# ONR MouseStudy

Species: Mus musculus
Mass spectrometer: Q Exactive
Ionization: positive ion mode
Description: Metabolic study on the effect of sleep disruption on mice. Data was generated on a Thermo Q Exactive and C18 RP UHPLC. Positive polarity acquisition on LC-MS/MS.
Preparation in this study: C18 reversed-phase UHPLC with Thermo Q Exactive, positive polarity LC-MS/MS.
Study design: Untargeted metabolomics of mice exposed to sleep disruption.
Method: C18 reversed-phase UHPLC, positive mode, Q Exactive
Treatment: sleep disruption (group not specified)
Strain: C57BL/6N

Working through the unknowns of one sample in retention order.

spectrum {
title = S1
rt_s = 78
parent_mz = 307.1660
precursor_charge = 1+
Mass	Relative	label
102.0913	1.00	C5H12NO+
307.1651	0.81	C16H23N2O4+ precursor
84.0809	0.75	C5H10N+
70.0654	0.48	C4H8N+
86.0966	0.31	C5H12N+
130.0860	0.27	C6H12NO2+
114.0914	0.26	C6H12NO+
116.0706	0.22	C5H10NO2+
72.0810	0.20	C4H10N+
289.1171	0.09
249.1228	0.09	C13H17N2O3+ (loss of C3H6O)
137.1071	0.08	C8H13N2+
110.0713	0.08
188.0716	0.08	C11H10NO2+
}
Tentative composition C16H23N2O4+. The call may need more than this one scan. Estimated probability 0.70.

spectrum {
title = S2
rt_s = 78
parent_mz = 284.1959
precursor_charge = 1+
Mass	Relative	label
284.1966	1.00	C14H26N3O3+ precursor
110.0713	0.57	C5H8N3+
238.1916	0.27	C13H24N3O+ (loss of CH2O2)
156.0768	0.25	C6H10N3O2+
225.0755	0.22
223.0963	0.21
84.0808	0.11	C5H10N+
163.0752	0.11
86.0966	0.09	C5H12N+
70.0654	0.09	C4H8N+
95.0604	0.09	C5H7N2+
112.0870	0.08	C5H10N3+
69.0702	0.06	C5H9+
72.0810	0.06	C4H10N+
}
Ion C14H26N3O3+, likely [M+H]+ of C14H25N3O3; structure open. Likely class: Carboxylic acids and derivatives. Estimated probability 0.88.
Possible structures for C14H25N3O3 [M+H]+ (probability): CCCCCCCC(O)NC(Cc1cnc[nH]1)C(=O)O (in silico), p=13%; something else, p=87%

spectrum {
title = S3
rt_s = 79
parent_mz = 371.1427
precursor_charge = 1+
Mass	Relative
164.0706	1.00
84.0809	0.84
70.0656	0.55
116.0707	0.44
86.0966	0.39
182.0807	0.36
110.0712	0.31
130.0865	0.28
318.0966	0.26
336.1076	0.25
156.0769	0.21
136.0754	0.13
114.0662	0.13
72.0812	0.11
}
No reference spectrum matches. Formula: undetermined. Small ions: 130.0865 C6H12NO2+, 116.0707 C5H10NO2+, 86.0966 C5H12N+, 84.0809 C5H10N+, 72.0812 C4H10N+, 70.0656 C4H8N+. Possible markers: 86.0966 (leucine or isoleucine immonium), 84.0809 (lysine or pipecolate immonium), 70.0656 (proline immonium).

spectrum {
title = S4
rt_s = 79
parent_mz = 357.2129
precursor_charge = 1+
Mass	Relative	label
84.0809	1.00	C5H10N+
116.0705	0.95	C5H10NO2+
86.0965	0.79	C5H12N+
70.0655	0.62	C4H8N+
156.0773	0.48	C6H10N3O2+
130.0860	0.42	C6H12NO2+
197.1287	0.31	C10H17N2O2+
196.1440	0.31	C10H18N3O+
202.0859	0.30
110.0713	0.29	C5H8N3+
214.1548	0.28	C10H20N3O2+
129.0657	0.25	C5H9N2O2+
184.0756	0.25	C12H10NO+
84.0446	0.25	C4H6NO+
}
Ion C16H29N4O5+, likely [M+H]+ of C16H28N4O5; structure open. Likely class: Carboxylic acids and derivatives. This scan alone may not settle the call. Estimated probability 0.87.
Possible structures for C16H28N4O5 [M+H]+ (probability): Gln-Ile-Pro, CCC(C)C(NC(=O)C(N)CCC(N)=O)C(=O)N1CCCC1C(=O)O, p=12%; Gln-Leu-Pro, CC(C)CC(NC(=O)C(N)CCC(N)=O)C(=O)N1CCCC1C(=O)O, p=6%; something else, p=82%

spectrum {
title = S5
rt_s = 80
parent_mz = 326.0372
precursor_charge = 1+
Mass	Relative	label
326.0370	1.00	C11H12N5O3S2+ precursor
308.0262	0.70	C11H10N5O2S2+ (loss of H2O)
233.0366	0.48
261.0309	0.43	C10H7N5O2S+•
246.0441	0.21	C10H8N5OS+ (loss of CH4O2S)
260.0233	0.21	C10H6N5O2S+ (loss of CH6OS)
232.0289	0.12	C9H6N5OS+ (loss of C2H6O2S)
309.0298	0.11
84.0809	0.11
234.0417	0.10
279.9951	0.10	C9H6N5O2S2+ (loss of C2H6O)
70.0655	0.09	C4H8N+
279.0239	0.09	C10H9N5OS2+•
295.0190	0.08	C10H9N5O2S2+•
}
Likely Urothion, CSc1c(C(O)CO)sc2nc3nc(N)[nH]c(=O)c3nc12 (C11H11N5O3S2, [M+H]+). Likely class: Pteridines and derivatives. Estimated probability 0.77.
Possible structures for C11H11N5O3S2 [M+H]+ (probability): Urothion, CSc1c(C(O)CO)sc2nc3nc(N)[nH]c(=O)c3nc12, p=77%; something else, p=23%

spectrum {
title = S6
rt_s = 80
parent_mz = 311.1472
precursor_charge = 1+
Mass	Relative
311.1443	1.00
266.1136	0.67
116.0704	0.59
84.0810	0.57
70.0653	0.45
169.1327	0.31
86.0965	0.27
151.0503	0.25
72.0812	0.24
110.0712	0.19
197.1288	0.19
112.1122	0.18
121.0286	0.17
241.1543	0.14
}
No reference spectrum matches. Formula: undetermined. Small ions: 116.0704 C5H10NO2+, 112.1122 C7H14N+, 86.0965 C5H12N+, 84.0810 C5H10N+, 72.0812 C4H10N+, 70.0653 C4H8N+. Possible markers: 86.0965 (leucine or isoleucine immonium), 84.0810 (lysine or pipecolate immonium), 70.0653 (proline immonium).

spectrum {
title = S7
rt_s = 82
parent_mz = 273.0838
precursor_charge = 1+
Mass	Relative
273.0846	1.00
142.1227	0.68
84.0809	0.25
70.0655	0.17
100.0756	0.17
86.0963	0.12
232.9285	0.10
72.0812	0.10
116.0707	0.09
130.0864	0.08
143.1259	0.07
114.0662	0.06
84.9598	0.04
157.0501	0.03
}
Composition C12H14N2NaO4+; not identified further. This ion alone may not settle the call.

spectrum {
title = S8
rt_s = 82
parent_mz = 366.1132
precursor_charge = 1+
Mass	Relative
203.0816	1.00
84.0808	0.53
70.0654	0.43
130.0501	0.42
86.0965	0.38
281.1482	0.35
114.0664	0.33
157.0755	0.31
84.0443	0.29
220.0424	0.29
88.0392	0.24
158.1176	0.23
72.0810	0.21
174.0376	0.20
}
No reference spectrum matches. Ranked ion formulas (unconfirmed): C12H20N3O10+ (score 0.19, explains 86%). Small ions: 157.0755 C10H9N2+, 130.0501 C5H8NO3+, 88.0392 C3H6NO2+, 86.0965 C5H12N+, 84.0808 C5H10N+, 84.0443 C4H6NO+, 72.0810 C4H10N+, 70.0654 C4H8N+. Possible markers: 86.0965 (leucine or isoleucine immonium), 84.0808 (lysine or pipecolate immonium), 84.0443 (glutamate or glutamine fragment).

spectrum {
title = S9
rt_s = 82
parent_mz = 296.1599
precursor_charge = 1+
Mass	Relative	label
191.1178	1.00	C11H15N2O+
254.1497	0.28	C12H20N3O3+ (loss of C2H2O)
192.1213	0.14
84.0809	0.09	C5H10N+
251.1031	0.08	C12H15N2O4+ (loss of C2H7N)
136.0756	0.06	C8H10NO+
208.0603	0.06	C10H10NO4+ (loss of C4H12N2)
149.1074	0.05	C9H13N2+
296.1580	0.05	C14H22N3O4+ precursor
236.1399	0.05	C12H18N3O2+ (loss of C2H4O2)
212.1392	0.04	C10H18N3O2+ (loss of C4H4O2)
166.0612	0.04	C7H8N3O2+
255.1533	0.04
132.0808	0.04
}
Tentative composition C14H22N3O4+. Estimated probability 0.66.
Possible structures for C14H18N2O4 [M+NH4]+ (probability): 2-(2-acetamidopropanoylamino)-3-phenylpropanoic acid, CC(=O)NC(C)C(=O)NC(Cc1ccccc1)C(=O)O, p=15%; something else, p=85%

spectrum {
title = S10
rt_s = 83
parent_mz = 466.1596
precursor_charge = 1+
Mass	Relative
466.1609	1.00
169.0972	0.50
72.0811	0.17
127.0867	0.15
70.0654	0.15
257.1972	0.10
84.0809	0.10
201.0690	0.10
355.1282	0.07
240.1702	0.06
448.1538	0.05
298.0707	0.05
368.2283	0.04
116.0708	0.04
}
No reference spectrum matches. Formula: undetermined. Small ions: 116.0708 C5H10NO2+, 84.0809 C5H10N+, 72.0811 C4H10N+, 70.0654 C4H8N+. Possible markers: 84.0809 (lysine or pipecolate immonium), 70.0654 (proline immonium).

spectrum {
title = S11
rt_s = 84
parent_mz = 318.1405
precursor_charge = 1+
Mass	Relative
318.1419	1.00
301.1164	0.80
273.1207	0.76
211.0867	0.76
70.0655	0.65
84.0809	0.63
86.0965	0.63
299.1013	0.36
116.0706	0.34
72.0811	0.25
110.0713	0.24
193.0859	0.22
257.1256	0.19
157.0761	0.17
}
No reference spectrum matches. Ranked ion formulas (unconfirmed): C17H18F2N3O+ (score 0.75, explains 75%); C14H21N3NaO4+ (score 0.25, explains 91%). Top candidate: [M+H]+ of C17H17F2N3O. Assuming C17H18F2N3O+: peaks explained: 301.1164 C17H15F2N2O+, 273.1207 C16H15F2N2+, 211.0867 C13H11N2O+, 157.0761 C10H9N2+, 110.0713 C5H8N3+, 86.0965 C5H12N+, 84.0809 C5H10N+, 72.0811 C4H10N+, 70.0655 C4H8N+.

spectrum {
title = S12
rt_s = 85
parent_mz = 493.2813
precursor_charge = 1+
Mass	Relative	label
493.2811	1.00	C28H37N4O4+ precursor
112.1121	0.33	C7H14N+
129.1387	0.22	C7H17N2+
84.0810	0.19	C5H10N+
155.1177	0.16	C8H15N2O+
198.1600	0.12	C10H20N3O+
98.0963	0.12	C6H12N+
265.0857	0.11	C17H13O3+
240.1705	0.10	C12H22N3O2+
464.2536	0.09	C27H34N3O4+ (loss of CH3N)
70.0655	0.09	C4H8N+
212.1762	0.08	C11H22N3O+
130.0860	0.08	C6H12NO2+
229.2023	0.07	C11H25N4O+
}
[M+H]+ of C28H36N4O4; a weak lead is O=C1C2c3cc(ccc3OC2c2ccc(O)cc2)C2CC(O)=NCCCN1CCCCNCCCN2 or something close to it. Likely class: 2-arylbenzofuran flavonoids. Estimated probability 0.52.
Possible structures for C28H36N4O4 [M+H]+ (probability): O=C1C2c3cc(ccc3OC2c2ccc(O)cc2)C2CC(O)=NCCCN1CCCCNCCCN2, p=36%; O=C1CC2NCCCNCCCCN(CCCN1)C(=O)C1c3c(cccc32)OC1c1ccc(O)cc1, p=12%; O=C1CC2NCCCNCCCCN(CCCN1)C(=O)C=Cc1ccc(O)c(c1)Oc1ccc2cc1, p=9%; O=C1CC2NCCCCNCCCN(CCCN1)C(=O)C1c3cc2ccc3OC1c1ccc(O)cc1, p=6%; something else, p=37%

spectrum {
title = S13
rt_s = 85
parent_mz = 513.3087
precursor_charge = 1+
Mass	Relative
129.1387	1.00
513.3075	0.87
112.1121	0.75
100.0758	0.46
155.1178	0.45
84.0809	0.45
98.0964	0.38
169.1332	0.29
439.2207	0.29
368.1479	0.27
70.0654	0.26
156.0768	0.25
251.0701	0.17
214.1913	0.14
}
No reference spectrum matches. Formula: undetermined. Small ions: 129.1387 C7H17N2+, 112.1121 C7H14N+, 98.0964 C6H12N+, 84.0809 C5H10N+, 70.0654 C4H8N+. Possible markers: 84.0809 (lysine or pipecolate immonium), 70.0654 (proline immonium).

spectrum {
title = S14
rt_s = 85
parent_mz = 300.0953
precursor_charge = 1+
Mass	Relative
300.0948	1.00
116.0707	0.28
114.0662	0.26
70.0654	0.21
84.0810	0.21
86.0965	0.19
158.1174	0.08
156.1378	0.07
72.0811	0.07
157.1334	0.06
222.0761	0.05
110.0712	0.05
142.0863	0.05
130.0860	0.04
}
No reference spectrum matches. Formula: undetermined. Small ions: 116.0707 C5H10NO2+, 86.0965 C5H12N+, 84.0810 C5H10N+, 72.0811 C4H10N+, 70.0654 C4H8N+. Possible markers: 86.0965 (leucine or isoleucine immonium), 84.0810 (lysine or pipecolate immonium), 70.0654 (proline immonium).

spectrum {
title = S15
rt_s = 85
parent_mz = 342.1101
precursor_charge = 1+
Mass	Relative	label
342.1081	1.00	C17H16N3O5+ precursor
110.0713	0.87	C5H8N3+
178.0722	0.66
296.1023	0.63	C16H14N3O3+ (loss of CH2O2)
84.0809	0.47	C5H10N+
187.0388	0.45	C11H7O3+
70.0655	0.34	C4H8N+
156.0768	0.32	C6H10N3O2+
86.0965	0.27
284.1386	0.26
72.0809	0.18
95.0604	0.16	C5H7N2+
130.0864	0.16
153.0659	0.16	C7H9N2O2+
}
Ion C17H16N3O5+, likely [M+H]+ of C17H15N3O5; structure open. Estimated probability 0.72.

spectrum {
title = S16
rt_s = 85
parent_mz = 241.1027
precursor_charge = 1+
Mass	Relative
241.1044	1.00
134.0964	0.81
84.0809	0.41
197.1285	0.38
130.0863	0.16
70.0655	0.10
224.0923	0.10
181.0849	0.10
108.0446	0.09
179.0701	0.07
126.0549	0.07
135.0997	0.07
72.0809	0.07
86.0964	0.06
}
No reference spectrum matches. Formula: undetermined. Small ions: 84.0809 C5H10N+, 72.0809 C4H10N+, 70.0655 C4H8N+. Possible markers: 84.0809 (lysine or pipecolate immonium).

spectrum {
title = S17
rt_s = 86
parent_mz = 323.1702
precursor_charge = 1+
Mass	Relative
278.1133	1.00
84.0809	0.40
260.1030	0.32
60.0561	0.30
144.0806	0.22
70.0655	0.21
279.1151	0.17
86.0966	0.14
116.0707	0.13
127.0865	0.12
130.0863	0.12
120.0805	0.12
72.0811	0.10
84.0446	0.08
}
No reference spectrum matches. Formula: undetermined. Losses from the precursor: C2H7N to 278.1133. Small ions: 144.0806 C10H10N+, 120.0805 C8H10N+, 116.0707 C5H10NO2+, 86.0966 C5H12N+, 84.0809 C5H10N+, 84.0446 C4H6NO+, 72.0811 C4H10N+, 70.0655 C4H8N+. Possible markers: 84.0809 (lysine or pipecolate immonium), 70.0655 (proline immonium).

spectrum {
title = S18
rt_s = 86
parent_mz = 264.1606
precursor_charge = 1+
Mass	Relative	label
264.1590	1.00	C15H22NO3+ precursor
120.0808	0.54	C8H10N+
122.0712	0.30
84.0810	0.10	C5H10N+
70.0655	0.09	C4H8N+
86.0965	0.09	C5H12N+
58.0656	0.08	C3H8N+
72.0811	0.08	C4H10N+
144.0477	0.08
219.1127	0.07
113.1075	0.06
176.0707	0.05	C10H10NO2+ (loss of C5H12O)
164.0703	0.05	C9H10NO2+
132.0807	0.05	C9H10N+
}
Ion C15H22NO3+, likely [M+H]+ of C15H21NO3; structure open. Estimated probability 0.74.

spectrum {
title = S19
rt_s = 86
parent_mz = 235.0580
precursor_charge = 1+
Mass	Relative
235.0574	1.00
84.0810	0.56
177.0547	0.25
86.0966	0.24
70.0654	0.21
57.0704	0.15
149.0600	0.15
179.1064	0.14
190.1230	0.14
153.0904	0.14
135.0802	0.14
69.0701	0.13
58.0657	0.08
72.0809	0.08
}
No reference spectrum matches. Formula: undetermined. Small ions: 86.0966 C5H12N+, 84.0810 C5H10N+, 72.0809 C4H10N+, 70.0654 C4H8N+, 69.0701 C5H9+, 58.0657 C3H8N+, 57.0704 C4H9+. Possible markers: 86.0966 (leucine or isoleucine immonium), 84.0810 (lysine or pipecolate immonium), 70.0654 (proline immonium).

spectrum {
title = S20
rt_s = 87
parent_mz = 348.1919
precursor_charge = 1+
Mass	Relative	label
348.1916	1.00	C18H26N3O4+ precursor
84.0809	0.46	C5H10N+
303.1695	0.43	C17H23N2O3+ (loss of CH3NO)
216.0883	0.34	C12H12N2O2+•
269.1007	0.30
86.0966	0.26	C5H12N+
114.0663	0.18	C4H8N3O+
331.1289	0.17
70.0655	0.16	C4H8N+
130.0864	0.16	C6H12NO2+
285.1592	0.14	C17H21N2O2+ (loss of CH5NO2)
116.0703	0.12	C5H10NO2+
304.1712	0.11
128.0706	0.10	C6H10NO2+
}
Tentative composition C18H26N3O4+. This ion alone may not settle the call. Estimated probability 0.80.

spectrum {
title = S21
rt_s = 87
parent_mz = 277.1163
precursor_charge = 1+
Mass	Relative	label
260.1036	1.00
186.0913	0.92	C12H12NO+ (loss of C2H5NO3)
84.0810	0.82	C5H10N+
70.0655	0.68	C4H8N+
277.1188	0.61	C14H17N2O4+ precursor
219.1127	0.55	C12H15N2O2+ (loss of C2H2O2)
141.0657	0.39	C6H9N2O2+
176.0705	0.36	C10H10NO2+
232.1077	0.28
230.0813	0.26	C13H12NO3+ (loss of CH5NO)
72.0812	0.25	C4H10N+
86.0963	0.25	C5H12N+
188.0697	0.23	C11H10NO2+ (loss of C3H7NO2)
229.0979	0.23	C13H13N2O2+ (loss of CH4O2)
}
Ion C14H17N2O4+, likely [M+H]+ of C14H16N2O4; structure open. Estimated probability 0.78.

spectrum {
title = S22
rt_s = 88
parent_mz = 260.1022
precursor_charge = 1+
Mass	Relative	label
188.0706	1.00	C11H10NO2+ (loss of C2H4N2O)
170.0600	0.47	C11H8NO+ (loss of C2H6N2O2)
145.0759	0.29	C9H9N2+
141.0658	0.19	C6H9N2O2+
242.0842	0.15
84.0809	0.14	C5H10N+
260.1019	0.12	C13H14N3O3+ precursor
70.0654	0.10	C4H8N+
86.0965	0.10
232.1079	0.08	C12H14N3O2+ (loss of CO)
120.0443	0.08	C7H6NO+
57.0704	0.07	C4H9+
74.0240	0.07	C2H4NO2+
225.0759	0.06
}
Tentative composition C13H14N3O3+. This scan alone may not settle the call. Estimated probability 0.87.

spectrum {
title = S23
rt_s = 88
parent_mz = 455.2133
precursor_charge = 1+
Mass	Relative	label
223.0716	1.00	C10H11N2O4+
116.0707	0.99	C5H10NO2+
70.0655	0.47	C4H8N+
195.0765	0.42	C9H11N2O3+
84.0810	0.41	C5H10N+
322.1384	0.29	C15H20N3O5+
72.0811	0.25	C4H10N+
294.1442	0.21	C14H20N3O4+
241.0814	0.16	C10H13N2O5+
184.0600	0.15	C8H10NO4+
120.0811	0.15	C8H10N+
156.0789	0.14
86.0966	0.13	C5H12N+
166.0864	0.12	C9H12NO2+
}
Tentative composition C20H31N4O8+. The call may need more than this one scan. Estimated probability 0.50.

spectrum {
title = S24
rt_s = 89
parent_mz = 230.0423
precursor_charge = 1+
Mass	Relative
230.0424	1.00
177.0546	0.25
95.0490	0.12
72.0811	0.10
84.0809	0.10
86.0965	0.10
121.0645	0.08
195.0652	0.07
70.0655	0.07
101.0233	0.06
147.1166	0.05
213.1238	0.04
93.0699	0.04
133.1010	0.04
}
Composition C10H9NNaO4+; not identified further. This ion alone may not settle the call.

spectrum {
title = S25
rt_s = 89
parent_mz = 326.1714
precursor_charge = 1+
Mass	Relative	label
326.1708	1.00	C15H24N3O5+ precursor
247.1189	0.76	C14H17NO3+•
84.0809	0.42	C5H10N+
70.0655	0.33	C4H8N+
261.0077	0.31
233.0131	0.25
309.0100	0.24
95.0603	0.20	C5H7N2+
110.0712	0.19	C5H8N3+
86.0965	0.18	C5H12N+
132.0652	0.17	C5H10NO3+
114.0915	0.17	C6H12NO+
134.0474	0.17	C7H6N2O+•
72.0811	0.16	C4H10N+
}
Ion C15H24N3O5+, likely [M+H]+ of C15H23N3O5; structure open. This scan alone may not settle the call. Estimated probability 0.75.

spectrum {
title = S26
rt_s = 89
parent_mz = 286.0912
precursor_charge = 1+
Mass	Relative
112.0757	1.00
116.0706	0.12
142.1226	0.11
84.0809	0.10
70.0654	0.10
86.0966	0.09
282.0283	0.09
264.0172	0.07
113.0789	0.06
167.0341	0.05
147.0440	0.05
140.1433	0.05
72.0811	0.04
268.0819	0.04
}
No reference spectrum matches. Ranked ion formulas (unconfirmed): C12H16NO7+ (score 0.86, explains 68%). Top candidate: [M+H]+ of C12H15NO7. Assuming C12H16NO7+: fragments: 167.0341 C8H7O4+, 147.0440 C9H7O2+, 116.0706 C5H10NO2+, 112.0757 C6H10NO+, 86.0966 C5H12N+, 84.0809 C5H10N+, 72.0811 C4H10N+, 70.0654 C4H8N+.

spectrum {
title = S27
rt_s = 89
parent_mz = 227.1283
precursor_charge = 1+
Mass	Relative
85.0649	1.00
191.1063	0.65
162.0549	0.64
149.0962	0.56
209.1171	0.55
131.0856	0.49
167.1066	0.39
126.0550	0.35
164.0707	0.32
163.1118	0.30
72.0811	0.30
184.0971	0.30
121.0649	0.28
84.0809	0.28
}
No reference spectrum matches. Formula: undetermined. Losses from the precursor: H2O to 209.1171, 2 H2O to 191.1063, C2H4O2 to 167.1066, CH2O2 + H2O to 163.1118. Small ions: 84.0809 C5H10N+, 72.0811 C4H10N+. Possible markers: 84.0809 (lysine or pipecolate immonium).

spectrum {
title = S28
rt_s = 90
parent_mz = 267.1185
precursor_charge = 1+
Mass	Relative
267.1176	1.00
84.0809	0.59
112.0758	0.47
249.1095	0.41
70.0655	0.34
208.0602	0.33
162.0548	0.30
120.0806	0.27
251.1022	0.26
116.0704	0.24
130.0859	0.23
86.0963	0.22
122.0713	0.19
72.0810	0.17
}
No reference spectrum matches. Ranked ion formulas (unconfirmed): C9H19N2O7+ (score 0.64, explains 54%). Top candidate: [M+H]+ of C9H18N2O7. Assuming C9H19N2O7+: assigned ions: 249.1095 C9H17N2O6+, 130.0859 C6H12NO2+, 120.0806 C8H10N+, 116.0704 C5H10NO2+, 112.0758 C6H10NO+, 86.0963 C5H12N+, 84.0809 C5H10N+, 72.0810 C4H10N+, 70.0655 C4H8N+.

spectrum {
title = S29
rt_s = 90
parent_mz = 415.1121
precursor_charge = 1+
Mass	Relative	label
208.0604	1.00	C10H10NO4+
162.0549	0.96	C9H8NO2+
209.0638	0.11
163.0584	0.09
190.0498	0.06	C10H8NO3+
114.0661	0.05
70.0654	0.05	C4H8N+
84.0809	0.04
86.0964	0.03
116.0705	0.03
}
Tentative composition C20H19N2O8+. Estimated probability 0.71.
